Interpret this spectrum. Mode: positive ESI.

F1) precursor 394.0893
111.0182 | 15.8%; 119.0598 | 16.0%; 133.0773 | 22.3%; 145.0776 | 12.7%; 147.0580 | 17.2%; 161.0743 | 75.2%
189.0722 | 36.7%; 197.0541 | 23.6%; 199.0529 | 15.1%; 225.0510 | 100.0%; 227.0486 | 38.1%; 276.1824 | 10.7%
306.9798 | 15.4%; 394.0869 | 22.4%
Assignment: Formula: undetermined. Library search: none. Eluted at 274 s.

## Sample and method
Organism listed for the study: Rivulariaceae
MS platform: maXis
Preparation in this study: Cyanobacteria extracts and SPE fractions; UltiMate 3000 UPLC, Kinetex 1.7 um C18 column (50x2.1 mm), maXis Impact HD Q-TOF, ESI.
Method: C18 reversed phase LC-MS/MS, maXis Q-TOF, ESI
Project: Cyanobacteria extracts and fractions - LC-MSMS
